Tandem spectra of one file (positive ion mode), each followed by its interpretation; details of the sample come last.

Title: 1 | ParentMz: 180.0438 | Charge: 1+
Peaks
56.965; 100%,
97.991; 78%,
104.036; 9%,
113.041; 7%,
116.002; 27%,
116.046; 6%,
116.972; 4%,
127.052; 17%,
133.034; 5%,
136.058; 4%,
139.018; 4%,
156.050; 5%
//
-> Reads as calcium adduct ion (CaC6H10N3O+). Confidence 0.94. It comes off at 336 s.

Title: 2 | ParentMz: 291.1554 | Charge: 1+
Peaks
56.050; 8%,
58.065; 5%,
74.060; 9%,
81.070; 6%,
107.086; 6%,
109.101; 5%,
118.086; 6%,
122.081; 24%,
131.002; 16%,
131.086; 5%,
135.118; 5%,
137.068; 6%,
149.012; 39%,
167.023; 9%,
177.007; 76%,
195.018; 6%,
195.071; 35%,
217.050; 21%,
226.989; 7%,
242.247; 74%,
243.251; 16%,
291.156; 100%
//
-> Composition C15H24NaO4+; not identified further. This ion alone may not settle the call. It comes off at 339 s.

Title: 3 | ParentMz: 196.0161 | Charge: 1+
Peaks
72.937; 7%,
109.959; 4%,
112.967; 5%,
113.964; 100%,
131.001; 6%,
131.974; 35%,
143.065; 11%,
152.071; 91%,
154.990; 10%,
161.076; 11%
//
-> Reads as iron adduct ion (FeC6H10N3O+). Confidence 0.86. It comes off at 344 s.

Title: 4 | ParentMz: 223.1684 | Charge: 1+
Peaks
67.054; 23% C5H7+,
81.070; 100% C6H9+,
93.070; 16% C7H9+,
95.085; 83% C7H11+,
107.085; 37% C8H11+,
109.101; 77% C8H13+,
113.964; 27%,
127.075; 14% C7H11O2+ (loss of C7H12),
140.962; 13%,
141.921; 37%,
141.959; 32%,
155.975; 20%,
159.931; 19%,
159.969; 30%,
161.133; 15% C12H17+ (loss of C2H6O2),
163.148; 28% C12H19+ (loss of C2H4O2),
177.957; 17%,
187.148; 41% C14H19+ (loss of 2 H2O),
200.972; 22%,
201.072; 20%,
205.159; 18% C14H21O+ (loss of H2O),
223.169; 45% C14H23O2+ (precursor)
//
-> C14H23O2+; most likely C14H22O2 as [M+H]+. No structure assigned. Confidence 0.76. It comes off at 344 s.

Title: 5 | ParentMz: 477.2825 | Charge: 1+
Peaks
99.044; 17% C5H7O2+,
127.039; 9% C6H7O3+,
139.075; 4% C8H11O2+,
147.117; 6% C11H15+,
249.165; 5% C19H21+,
257.188; 4%,
267.174; 27% C19H23O+,
285.185; 60% C19H25O2+,
303.195; 100% C19H27O3+,
441.262; 5% C27H37O5+ (loss of 2 H2O),
477.282; 4% C27H41O7+ (precursor)
//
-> C27H41O7+; most likely C27H40O7 as [M+H]+. No structure assigned. Confidence 0.84. It comes off at 345 s.

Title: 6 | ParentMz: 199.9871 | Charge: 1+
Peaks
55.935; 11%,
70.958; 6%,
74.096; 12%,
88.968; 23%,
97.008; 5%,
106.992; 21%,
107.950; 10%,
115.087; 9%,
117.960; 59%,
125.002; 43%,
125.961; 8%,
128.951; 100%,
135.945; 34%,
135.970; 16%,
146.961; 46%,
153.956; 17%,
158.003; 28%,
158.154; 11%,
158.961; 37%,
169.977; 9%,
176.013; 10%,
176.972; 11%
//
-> Reads as iron adduct ion (FeC5H8N2O3+). Confidence 0.95. It comes off at 347 s.

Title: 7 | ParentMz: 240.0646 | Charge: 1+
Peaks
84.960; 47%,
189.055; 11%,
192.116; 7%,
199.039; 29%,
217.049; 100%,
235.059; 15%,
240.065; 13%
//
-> Reads as calcium adduct ion (CaC8H14N3O3+). Confidence 0.84. It comes off at 348 s.

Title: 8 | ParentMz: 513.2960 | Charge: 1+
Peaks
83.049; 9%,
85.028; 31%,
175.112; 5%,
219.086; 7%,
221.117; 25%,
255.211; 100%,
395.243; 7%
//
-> Ranked ion formulas (unconfirmed): C27H46O7P+ (95% of fragment height); C29H41N2O6+ (92% of fragment height). The first would be C27H45O7P as [M+H]+. Assuming C27H46O7P+: assigned ions: 255.211 C19H27+, 221.117 C13H17O3+, 175.112 C12H15O+, 85.028 C4H5O2+, 83.049 C5H7O+. It comes off at 349 s.

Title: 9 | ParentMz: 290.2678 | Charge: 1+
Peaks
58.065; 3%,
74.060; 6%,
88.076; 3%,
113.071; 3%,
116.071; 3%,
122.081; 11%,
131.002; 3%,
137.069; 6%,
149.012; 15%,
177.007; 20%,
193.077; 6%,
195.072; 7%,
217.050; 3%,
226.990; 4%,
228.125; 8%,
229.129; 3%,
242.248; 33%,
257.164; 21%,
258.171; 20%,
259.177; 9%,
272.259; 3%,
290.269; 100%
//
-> Tentative composition C16H36NO3+. A better scan would help confirm this. It comes off at 349 s.

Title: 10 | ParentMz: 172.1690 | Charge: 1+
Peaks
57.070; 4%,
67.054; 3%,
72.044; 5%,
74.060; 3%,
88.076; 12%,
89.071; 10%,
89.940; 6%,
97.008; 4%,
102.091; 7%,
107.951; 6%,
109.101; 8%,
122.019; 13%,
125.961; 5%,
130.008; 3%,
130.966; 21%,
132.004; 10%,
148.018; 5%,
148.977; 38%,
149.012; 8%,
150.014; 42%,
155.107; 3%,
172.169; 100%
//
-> C10H22NO+; most likely C10H21NO as [M+H]+. No structure assigned. It comes off at 350 s.

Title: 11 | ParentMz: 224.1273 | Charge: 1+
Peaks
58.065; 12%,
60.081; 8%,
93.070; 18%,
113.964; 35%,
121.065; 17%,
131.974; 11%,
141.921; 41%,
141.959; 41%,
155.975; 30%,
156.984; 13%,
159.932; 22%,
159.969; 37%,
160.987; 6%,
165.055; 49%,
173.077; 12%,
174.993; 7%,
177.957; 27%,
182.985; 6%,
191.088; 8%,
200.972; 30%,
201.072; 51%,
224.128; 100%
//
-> Tentative composition C12H18NO3+. A better scan would help confirm this. Much of the strong signal is not assigned to this ion. It comes off at 350 s.

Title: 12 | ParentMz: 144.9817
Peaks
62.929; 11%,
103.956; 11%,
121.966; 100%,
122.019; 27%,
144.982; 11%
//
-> Reads as inorganic or metal-containing ion. Confidence 0.80. It comes off at 351 s.

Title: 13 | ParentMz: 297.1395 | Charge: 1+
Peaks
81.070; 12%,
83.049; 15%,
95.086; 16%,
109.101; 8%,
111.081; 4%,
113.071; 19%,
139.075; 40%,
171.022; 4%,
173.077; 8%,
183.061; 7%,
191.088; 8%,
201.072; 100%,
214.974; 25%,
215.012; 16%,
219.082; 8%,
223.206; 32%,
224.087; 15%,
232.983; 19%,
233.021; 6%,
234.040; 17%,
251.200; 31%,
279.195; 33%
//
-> Fragments with one fitting formula: 113.071 C5H9N2O+, 95.086 C7H11+, 83.049 C5H7O+, 81.070 C6H9+. It comes off at 351 s.

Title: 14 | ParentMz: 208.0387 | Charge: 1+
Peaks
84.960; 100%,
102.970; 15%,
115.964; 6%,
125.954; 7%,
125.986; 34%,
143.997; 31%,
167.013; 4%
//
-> Reads as calcium adduct ion (CaC7H10N3O2+). Confidence 0.80. It comes off at 351 s.

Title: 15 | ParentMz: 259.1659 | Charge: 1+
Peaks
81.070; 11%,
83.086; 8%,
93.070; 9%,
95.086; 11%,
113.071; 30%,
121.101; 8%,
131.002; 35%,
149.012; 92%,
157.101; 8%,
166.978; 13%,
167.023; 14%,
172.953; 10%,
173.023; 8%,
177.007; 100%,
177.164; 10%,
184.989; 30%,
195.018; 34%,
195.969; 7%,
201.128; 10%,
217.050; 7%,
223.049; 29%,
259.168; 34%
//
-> Composition C15H24NaO2+; not identified further. This ion alone may not settle the call. Much of the strong signal is not assigned to this ion. It comes off at 352 s.

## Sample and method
Organism: Equus quagga boehmi
Instrument: Q Exactive
Preparation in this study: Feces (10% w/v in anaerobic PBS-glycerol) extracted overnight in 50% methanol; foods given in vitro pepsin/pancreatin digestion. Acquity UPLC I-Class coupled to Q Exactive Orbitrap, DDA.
Material: feces
Method: LC-MS/MS, Q Exactive, DDA
Extract: 50% methanol
Data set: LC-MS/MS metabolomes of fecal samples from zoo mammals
Keywords: Feces
Repository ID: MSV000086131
